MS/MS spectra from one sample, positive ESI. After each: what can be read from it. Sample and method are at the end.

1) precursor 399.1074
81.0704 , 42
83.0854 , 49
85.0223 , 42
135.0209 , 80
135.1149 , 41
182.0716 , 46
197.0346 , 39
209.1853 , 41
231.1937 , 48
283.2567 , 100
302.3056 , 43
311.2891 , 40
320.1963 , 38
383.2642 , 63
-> Ion formula probably C21H19O8+. A better scan would help confirm this. Some main peaks are unassigned, so the spectrum may be mixed. Eluted at 13.2 min.

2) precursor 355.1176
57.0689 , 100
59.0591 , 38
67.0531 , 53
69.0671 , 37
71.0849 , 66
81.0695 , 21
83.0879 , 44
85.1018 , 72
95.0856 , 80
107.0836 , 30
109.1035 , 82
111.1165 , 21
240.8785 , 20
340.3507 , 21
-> Ion formula probably C20H19O6+. Some main peaks are unassigned, so the spectrum may be mixed. Eluted at 13.2 min.

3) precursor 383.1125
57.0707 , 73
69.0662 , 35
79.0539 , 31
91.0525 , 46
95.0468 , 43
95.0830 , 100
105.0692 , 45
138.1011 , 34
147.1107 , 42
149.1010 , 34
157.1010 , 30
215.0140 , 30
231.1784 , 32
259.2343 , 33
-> Low-mass fragments fit 157.1010 C12H13+, 105.0692 C8H9+, 79.0539 C6H7+, 57.0707 C4H9+. Eluted at 13.3 min.

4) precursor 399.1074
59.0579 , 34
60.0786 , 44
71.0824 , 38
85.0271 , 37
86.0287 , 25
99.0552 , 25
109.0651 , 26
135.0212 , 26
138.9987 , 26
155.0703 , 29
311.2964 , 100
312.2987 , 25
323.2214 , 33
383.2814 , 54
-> Ion formula probably C21H19O8+. A better scan would help confirm this. Some main peaks are unassigned, so the spectrum may be mixed. Eluted at 13.3 min.

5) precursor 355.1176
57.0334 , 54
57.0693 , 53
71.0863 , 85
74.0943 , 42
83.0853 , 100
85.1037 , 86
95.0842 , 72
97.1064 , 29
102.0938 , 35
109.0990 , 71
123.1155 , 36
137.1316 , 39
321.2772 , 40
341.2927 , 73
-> Ion formula probably C20H19O6+. Some main peaks are unassigned, so the spectrum may be mixed. Eluted at 13.3 min.

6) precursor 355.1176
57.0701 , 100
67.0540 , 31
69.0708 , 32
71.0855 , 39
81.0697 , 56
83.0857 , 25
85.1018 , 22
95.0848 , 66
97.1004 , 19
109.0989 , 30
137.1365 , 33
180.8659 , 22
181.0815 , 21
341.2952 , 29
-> Low-mass fragments fit 97.1004 C7H13+, 95.0848 C7H11+, 85.1018 C6H13+, 83.0857 C6H11+, 81.0697 C6H9+, 71.0855 C5H11+, 67.0540 C5H7+, 57.0701 C4H9+. Eluted at 13.3 min.

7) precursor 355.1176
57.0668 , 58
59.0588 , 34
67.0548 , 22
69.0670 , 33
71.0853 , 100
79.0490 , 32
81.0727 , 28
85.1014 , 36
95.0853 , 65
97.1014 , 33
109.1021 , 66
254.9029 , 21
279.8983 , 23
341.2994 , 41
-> Ion formula probably C20H19O6+. Some main peaks are unassigned, so the spectrum may be mixed. Eluted at 13.4 min.

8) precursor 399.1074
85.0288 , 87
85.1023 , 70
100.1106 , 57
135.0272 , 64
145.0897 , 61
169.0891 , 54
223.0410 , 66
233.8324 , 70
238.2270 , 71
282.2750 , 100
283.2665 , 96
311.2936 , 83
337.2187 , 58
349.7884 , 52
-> Ion formula probably C21H19O8+. A better scan would help confirm this. Some main peaks are unassigned, so the spectrum may be mixed. Eluted at 13.4 min.

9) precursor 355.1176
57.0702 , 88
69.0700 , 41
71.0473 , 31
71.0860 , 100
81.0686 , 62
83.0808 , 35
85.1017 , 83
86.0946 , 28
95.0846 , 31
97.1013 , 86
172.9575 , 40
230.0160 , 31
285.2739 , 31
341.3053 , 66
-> Low-mass fragments fit 97.1013 C7H13+, 95.0846 C7H11+, 85.1017 C6H13+, 71.0860 C5H11+, 69.0700 C5H9+, 57.0702 C4H9+. Eluted at 13.5 min.

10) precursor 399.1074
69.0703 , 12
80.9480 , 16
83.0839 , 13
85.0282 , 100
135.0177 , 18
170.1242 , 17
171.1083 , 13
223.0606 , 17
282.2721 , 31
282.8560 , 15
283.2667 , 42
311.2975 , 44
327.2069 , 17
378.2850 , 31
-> Ion formula probably C21H19O8+. Some main peaks are unassigned, so the spectrum may be mixed. Eluted at 13.5 min.

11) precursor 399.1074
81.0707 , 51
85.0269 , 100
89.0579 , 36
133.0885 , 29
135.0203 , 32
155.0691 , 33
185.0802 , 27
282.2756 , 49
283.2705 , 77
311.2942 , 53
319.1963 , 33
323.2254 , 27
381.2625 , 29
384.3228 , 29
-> Ion formula probably C21H19O8+. A better scan would help confirm this. Some main peaks are unassigned, so the spectrum may be mixed. Eluted at 13.6 min.

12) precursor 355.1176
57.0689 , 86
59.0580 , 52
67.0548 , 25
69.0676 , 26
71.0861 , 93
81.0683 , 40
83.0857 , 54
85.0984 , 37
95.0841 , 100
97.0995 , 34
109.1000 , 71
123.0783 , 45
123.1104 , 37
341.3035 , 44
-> Ion formula probably C20H19O6+. A better scan would help confirm this. Some main peaks are unassigned, so the spectrum may be mixed. Eluted at 13.6 min.

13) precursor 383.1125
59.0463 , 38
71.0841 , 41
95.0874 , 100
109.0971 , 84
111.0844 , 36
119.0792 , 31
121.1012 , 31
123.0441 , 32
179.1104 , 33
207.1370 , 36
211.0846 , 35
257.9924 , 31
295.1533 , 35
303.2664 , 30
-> Low-mass fragments fit 123.0441 C7H7O2+, 121.1012 C9H13+. Eluted at 13.6 min.

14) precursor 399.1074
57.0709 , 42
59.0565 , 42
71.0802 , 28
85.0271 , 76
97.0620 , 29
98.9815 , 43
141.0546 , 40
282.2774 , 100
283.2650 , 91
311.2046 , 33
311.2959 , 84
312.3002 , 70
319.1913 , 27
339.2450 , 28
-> Ion formula probably C21H19O8+. A better scan would help confirm this. Some main peaks are unassigned, so the spectrum may be mixed. Eluted at 13.6 min.

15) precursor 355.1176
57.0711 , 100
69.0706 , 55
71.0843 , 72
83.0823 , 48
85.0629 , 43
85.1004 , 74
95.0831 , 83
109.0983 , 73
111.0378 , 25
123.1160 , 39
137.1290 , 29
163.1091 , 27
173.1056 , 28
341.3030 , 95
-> Ion formula probably C20H19O6+. A better scan would help confirm this. Some main peaks are unassigned, so the spectrum may be mixed. Eluted at 13.6 min.

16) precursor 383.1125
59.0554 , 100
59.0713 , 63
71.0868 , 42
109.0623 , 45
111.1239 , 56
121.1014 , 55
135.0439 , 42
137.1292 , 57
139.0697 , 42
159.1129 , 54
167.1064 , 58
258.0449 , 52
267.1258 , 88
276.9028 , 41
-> Low-mass fragments fit 121.1014 C9H13+. Eluted at 13.7 min.

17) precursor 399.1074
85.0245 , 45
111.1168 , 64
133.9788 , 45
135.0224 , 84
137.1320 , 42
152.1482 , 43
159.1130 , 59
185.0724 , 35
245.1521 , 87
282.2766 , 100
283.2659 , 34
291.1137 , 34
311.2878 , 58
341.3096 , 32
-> Ion formula probably C21H19O8+. A better scan would help confirm this. Some main peaks are unassigned, so the spectrum may be mixed. Eluted at 13.7 min.

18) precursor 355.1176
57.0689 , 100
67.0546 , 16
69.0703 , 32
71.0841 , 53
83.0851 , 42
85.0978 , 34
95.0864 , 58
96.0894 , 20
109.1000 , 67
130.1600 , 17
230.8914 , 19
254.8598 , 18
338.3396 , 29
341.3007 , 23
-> Ion formula probably C20H19O6+. Eluted at 13.7 min.

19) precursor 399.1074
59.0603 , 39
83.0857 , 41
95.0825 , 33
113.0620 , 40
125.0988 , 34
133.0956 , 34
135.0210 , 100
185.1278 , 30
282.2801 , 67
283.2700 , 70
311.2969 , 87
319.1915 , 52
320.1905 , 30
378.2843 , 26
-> Low-mass fragments fit 83.0857 C6H11+, 59.0603 C2H7N2+. Eluted at 13.7 min.

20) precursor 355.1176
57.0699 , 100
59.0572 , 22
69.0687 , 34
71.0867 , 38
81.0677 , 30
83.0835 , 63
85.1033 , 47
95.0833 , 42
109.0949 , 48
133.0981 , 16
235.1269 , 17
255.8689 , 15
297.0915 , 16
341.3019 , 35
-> Ion formula probably C20H19O6+. Some main peaks are unassigned, so the spectrum may be mixed. Eluted at 13.8 min.

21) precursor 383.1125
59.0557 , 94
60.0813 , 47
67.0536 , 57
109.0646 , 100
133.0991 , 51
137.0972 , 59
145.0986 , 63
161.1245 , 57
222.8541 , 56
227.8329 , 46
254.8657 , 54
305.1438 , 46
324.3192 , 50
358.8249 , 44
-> Ion formula probably C21H19O7+. Some main peaks are unassigned, so the spectrum may be mixed. Eluted at 13.8 min.

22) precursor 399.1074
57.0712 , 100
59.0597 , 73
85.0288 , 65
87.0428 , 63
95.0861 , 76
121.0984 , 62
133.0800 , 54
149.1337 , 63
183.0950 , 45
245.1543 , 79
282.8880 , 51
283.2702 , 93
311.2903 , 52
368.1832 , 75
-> Low-mass fragments fit 95.0861 C7H11+, 85.0288 C4H5O2+, 59.0597 C2H7N2+. Eluted at 13.8 min.

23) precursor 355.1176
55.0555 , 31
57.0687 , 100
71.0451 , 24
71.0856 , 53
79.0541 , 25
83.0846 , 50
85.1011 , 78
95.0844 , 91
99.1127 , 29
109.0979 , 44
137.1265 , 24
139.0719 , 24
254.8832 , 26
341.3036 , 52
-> Ion formula probably C20H19O6+. A better scan would help confirm this. Eluted at 13.8 min.

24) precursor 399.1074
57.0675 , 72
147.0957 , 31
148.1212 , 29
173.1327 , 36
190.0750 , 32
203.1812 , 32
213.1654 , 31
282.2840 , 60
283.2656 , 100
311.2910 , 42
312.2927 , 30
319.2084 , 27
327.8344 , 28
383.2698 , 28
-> Low-mass fragments fit 173.1327 C13H17+. Eluted at 13.9 min.

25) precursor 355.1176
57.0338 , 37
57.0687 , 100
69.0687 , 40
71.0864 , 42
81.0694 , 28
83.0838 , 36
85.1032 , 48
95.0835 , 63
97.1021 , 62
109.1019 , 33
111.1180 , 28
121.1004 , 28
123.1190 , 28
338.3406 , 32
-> Ion formula probably C20H19O6+. A better scan would help confirm this. Some main peaks are unassigned, so the spectrum may be mixed. Eluted at 13.9 min.

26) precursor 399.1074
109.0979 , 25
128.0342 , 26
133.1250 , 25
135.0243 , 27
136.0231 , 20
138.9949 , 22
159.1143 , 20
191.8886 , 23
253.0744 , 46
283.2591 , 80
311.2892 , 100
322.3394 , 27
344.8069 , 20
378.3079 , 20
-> Low-mass fragments fit 128.0342 C5H6NO3+. Eluted at 13.9 min.

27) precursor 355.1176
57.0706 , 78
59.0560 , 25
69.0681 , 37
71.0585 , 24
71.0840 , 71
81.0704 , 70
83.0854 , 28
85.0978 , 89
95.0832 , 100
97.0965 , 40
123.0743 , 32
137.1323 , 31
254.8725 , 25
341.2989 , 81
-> Low-mass fragments fit 137.1323 C10H17+, 83.0854 C6H11+, 81.0704 C6H9+, 57.0706 C4H9+. Eluted at 13.9 min.

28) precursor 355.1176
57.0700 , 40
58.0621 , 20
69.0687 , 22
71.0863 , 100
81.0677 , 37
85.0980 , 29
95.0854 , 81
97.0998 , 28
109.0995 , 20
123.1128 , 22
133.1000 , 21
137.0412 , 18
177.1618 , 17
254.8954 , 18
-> Low-mass fragments fit 133.1000 C10H13+, 95.0854 C7H11+, 71.0863 C5H11+, 69.0687 C5H9+, 57.0700 C4H9+. Eluted at 14.0 min.

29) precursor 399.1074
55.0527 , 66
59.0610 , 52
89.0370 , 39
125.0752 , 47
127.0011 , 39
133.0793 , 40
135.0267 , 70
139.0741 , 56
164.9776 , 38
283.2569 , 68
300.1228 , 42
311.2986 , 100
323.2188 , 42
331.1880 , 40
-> Low-mass fragments fit 59.0610 C2H7N2+. Eluted at 14.0 min.

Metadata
Sample origin: Homo sapiens
Instrument: 6520 Quadrupole Time-of-Flight LC/MS
Study design: In vitro metabolism of curcumin by human liver microsomes, analysed by LC-MS to detect curcumin metabolites.
Preparation in this study: Curcumin incubated with human liver microsomes in vitro; analysed by LC-QTOF MS on an Agilent 6520.
Treatment: curcumin
Material: human liver microsomes
Setting: in vitro incubation
Data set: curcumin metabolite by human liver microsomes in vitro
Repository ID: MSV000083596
